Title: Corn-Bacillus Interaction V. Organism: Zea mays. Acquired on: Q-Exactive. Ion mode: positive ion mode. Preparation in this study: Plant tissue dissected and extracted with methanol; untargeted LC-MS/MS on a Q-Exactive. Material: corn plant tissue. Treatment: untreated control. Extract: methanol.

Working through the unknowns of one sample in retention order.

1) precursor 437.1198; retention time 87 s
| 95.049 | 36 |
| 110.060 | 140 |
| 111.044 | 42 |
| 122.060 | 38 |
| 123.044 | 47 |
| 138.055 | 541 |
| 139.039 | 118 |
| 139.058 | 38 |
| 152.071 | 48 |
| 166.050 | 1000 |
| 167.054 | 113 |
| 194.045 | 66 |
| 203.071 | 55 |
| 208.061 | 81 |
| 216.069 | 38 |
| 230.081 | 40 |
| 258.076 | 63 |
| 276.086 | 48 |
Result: Low-mass fragments fit 139.039 C7H7O3+, 138.055 C7H8NO2+, 110.060 C6H8NO+.

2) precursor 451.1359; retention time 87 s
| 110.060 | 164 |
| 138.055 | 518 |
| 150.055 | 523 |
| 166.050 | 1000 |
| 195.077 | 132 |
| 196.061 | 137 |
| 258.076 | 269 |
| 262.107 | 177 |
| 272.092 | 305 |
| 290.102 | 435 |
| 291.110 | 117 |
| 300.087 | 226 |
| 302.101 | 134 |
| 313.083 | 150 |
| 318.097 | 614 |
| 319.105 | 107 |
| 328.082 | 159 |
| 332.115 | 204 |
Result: Best ion formula, uncertain: C20H23N2O10+. Another ion of the same compound would help confirm this.
Fragment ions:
  m/z 110.060 C6H8NO+
  m/z 138.055 C7H8NO2+
  m/z 150.055 C8H8NO2+
  m/z 166.050 C8H8NO3+
  m/z 195.077 C9H11N2O3+
  m/z 196.061 C9H10NO4+
  m/z 258.076 C14H12NO4+
  m/z 262.107 C14H16NO4+
  m/z 272.092 C15H14NO4+
  m/z 290.102 C15H16NO5+
  m/z 291.110 C15H17NO5+•
  m/z 300.087 C16H14NO5+
  m/z 302.101 C16H16NO5+
  m/z 313.083 C16H13N2O5+
  m/z 318.097 C16H16NO6+
  m/z 319.105 C16H17NO6+•
  m/z 328.082 C17H14NO6+

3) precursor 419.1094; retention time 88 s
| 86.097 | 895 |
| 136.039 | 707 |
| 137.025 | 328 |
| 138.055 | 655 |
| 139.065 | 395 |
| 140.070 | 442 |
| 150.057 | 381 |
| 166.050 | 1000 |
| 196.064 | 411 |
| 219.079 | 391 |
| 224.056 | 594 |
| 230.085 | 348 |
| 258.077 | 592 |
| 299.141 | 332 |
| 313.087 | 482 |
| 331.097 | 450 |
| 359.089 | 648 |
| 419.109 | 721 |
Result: Neutral losses: C2H4O2 to 359.089. Low-mass fragments fit 138.055 C7H8NO2+, 86.097 C5H12N+.

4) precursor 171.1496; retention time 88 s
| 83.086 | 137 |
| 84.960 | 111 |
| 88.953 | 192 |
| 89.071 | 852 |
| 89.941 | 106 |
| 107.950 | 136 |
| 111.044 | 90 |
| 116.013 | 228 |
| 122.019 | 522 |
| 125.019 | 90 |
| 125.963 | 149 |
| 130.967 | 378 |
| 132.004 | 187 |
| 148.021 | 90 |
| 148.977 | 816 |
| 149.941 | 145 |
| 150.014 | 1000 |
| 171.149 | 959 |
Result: Best ion formula, uncertain: C9H19N2O+. This scan alone may not settle the call. Much of the strong signal is not assigned to this ion.

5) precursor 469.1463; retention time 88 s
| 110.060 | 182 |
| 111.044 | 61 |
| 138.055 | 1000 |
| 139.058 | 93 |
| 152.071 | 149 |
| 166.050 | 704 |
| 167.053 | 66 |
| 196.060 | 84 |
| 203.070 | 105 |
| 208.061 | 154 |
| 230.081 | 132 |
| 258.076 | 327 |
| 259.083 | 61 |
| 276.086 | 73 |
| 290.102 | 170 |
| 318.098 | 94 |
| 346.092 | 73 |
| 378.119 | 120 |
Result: Likely metal adduct ion.

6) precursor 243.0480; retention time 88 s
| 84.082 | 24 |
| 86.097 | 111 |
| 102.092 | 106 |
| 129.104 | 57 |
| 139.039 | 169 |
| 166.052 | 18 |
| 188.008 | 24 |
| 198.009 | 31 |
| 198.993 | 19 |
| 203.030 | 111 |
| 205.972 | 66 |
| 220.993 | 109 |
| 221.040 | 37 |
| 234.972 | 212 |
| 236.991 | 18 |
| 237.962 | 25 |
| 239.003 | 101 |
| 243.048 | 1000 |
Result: Unknown.

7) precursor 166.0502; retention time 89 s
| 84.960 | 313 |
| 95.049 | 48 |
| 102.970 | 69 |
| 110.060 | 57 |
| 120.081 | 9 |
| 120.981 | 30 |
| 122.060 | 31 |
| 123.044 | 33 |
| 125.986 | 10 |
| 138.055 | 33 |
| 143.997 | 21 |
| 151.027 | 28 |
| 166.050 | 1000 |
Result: Reads as calcium adduct ion (CaC2H12N3O3+).

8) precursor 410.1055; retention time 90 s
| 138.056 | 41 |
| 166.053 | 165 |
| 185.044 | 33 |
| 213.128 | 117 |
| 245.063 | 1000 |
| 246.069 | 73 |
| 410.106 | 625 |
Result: Formula candidates: C22H20NO5S+ (93% of fragment height).
